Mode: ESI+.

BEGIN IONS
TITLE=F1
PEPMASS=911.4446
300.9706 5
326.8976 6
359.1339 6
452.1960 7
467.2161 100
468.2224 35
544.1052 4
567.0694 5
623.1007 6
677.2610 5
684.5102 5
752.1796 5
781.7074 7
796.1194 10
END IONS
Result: Best ion formula, uncertain: C48H64N4NaO12+. This ion alone may not settle the call. Retention time: 188 s.

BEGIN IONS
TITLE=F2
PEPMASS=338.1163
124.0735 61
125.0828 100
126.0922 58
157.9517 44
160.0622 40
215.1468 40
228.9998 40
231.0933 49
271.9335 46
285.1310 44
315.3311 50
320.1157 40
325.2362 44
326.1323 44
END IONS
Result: Low-mass fragments fit 126.0922 C7H12NO+. Retention time: 219 s.

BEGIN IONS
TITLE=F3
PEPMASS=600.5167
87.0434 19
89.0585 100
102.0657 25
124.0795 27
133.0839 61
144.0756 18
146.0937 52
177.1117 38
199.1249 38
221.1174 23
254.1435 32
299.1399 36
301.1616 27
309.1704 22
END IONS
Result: Low-mass fragments fit 144.0756 C5H10N3O2+, 89.0585 C4H9O2+, 87.0434 C4H7O2+. Often a marker: 89.0585 (polyethylene glycol unit); isomers are possible. Retention time: 258 s.

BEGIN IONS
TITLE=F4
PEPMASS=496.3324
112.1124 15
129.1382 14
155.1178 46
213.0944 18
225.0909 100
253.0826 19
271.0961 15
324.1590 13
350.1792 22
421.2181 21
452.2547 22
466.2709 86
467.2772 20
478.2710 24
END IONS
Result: Low-mass fragments fit 129.1382 C7H17N2+, 112.1124 C7H14N+. Retention time: 143 s.

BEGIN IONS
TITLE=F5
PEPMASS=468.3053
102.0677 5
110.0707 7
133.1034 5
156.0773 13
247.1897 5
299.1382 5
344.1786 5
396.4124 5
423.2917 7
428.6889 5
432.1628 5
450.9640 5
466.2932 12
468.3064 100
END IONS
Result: Best ion formula, uncertain: C27H43NNaO4+. This ion alone may not settle the call. Retention time: 231 s.

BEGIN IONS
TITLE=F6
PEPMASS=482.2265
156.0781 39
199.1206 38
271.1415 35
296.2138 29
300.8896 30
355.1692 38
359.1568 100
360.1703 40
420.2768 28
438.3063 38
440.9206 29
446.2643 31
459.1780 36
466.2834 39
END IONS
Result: Unknown. Retention time: 228 s.

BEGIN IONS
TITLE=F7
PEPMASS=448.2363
115.0788 15
165.0902 50 C10H13O2+
217.1140 15
226.1321 16
250.1203 20
291.1933 100 C18H27O3+ (loss of C3H11NO4S)
292.1991 29
309.2046 53 C18H29O4+ (loss of C3H9NO3S)
310.2061 27
311.1971 15
379.0960 18
386.1191 14
430.2216 19
446.2740 17
END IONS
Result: Best ion formula, uncertain: C21H38NO7S+. A better scan would help confirm this. Retention time: 233 s.

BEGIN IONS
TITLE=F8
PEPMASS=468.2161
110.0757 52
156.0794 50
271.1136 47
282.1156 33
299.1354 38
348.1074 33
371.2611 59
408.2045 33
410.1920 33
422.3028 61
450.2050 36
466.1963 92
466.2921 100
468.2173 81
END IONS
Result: Losses from the precursor: H2O to 450.2050. Retention time: 245 s.

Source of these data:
Source: Homo sapiens
Instrument: impact
Preparation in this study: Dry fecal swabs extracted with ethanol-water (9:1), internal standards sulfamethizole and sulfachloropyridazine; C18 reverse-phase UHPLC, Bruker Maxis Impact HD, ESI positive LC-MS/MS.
Sample: time: day 18; clinical group: healthy; extract: ethanol-water (9:1); method: C18 reverse phase, ESI positive, Maxis Impact HD; material: feces
Study: Malawi Legume Study
MassIVE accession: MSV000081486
